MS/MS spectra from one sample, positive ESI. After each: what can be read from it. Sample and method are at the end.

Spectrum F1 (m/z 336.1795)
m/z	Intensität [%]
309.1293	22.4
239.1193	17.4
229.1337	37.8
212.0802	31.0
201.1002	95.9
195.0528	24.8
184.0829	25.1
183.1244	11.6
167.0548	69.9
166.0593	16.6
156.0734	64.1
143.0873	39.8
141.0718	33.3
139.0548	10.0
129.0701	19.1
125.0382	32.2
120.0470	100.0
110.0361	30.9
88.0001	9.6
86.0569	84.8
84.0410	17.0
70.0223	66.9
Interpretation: By mass alone: 129.0701 C10H9+. RT 2.9 min.

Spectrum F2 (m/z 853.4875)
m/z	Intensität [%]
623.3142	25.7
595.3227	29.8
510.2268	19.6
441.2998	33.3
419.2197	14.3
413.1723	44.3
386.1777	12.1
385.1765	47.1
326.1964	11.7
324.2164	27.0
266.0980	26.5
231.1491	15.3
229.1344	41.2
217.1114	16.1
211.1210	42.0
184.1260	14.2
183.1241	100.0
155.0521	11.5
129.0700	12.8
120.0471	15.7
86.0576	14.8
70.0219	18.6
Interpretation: By mass alone: 129.0700 C10H9+. RT 3.7 min.

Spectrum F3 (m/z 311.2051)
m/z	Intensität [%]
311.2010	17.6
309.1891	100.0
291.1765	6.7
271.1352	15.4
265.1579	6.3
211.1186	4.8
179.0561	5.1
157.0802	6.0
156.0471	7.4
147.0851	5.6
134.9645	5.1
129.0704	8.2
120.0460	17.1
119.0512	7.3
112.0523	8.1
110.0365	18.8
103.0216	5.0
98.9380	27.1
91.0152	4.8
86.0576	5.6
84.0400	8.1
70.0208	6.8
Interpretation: Formula candidates: C18H31O2S+ 0.27. RT 3.9 min.

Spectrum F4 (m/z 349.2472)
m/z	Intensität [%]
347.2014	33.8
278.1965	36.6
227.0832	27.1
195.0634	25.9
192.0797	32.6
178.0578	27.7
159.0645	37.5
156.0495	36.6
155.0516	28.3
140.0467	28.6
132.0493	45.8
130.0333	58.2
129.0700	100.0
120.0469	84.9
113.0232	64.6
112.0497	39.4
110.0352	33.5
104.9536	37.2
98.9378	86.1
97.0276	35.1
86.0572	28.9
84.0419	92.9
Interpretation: By mass alone: 129.0700 C10H9+, 113.0232 C5H5O3+. RT 4.1 min.

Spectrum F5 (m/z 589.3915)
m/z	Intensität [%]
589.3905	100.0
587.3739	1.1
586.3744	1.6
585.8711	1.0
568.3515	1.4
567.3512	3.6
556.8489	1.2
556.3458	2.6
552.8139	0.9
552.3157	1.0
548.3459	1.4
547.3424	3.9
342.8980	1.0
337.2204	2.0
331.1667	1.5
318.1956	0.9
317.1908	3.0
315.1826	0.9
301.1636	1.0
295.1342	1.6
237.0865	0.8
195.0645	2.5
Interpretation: Precursor loses C3H6 to 547.3424. RT 4.9 min.

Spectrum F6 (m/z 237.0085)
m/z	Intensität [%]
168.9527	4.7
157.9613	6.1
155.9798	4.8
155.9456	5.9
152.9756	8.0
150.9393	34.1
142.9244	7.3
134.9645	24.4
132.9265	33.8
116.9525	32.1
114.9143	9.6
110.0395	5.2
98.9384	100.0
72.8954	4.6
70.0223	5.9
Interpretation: Reads as inorganic or metal-containing ion. Confidence 0.80. RT 10.0 min.

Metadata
Sample origin: Paenibacillus
Acquired on: impact HD
Treatment: no additive
Material: bacterial culture extract
Time: 96 h
Medium: Nutrient Broth
Study: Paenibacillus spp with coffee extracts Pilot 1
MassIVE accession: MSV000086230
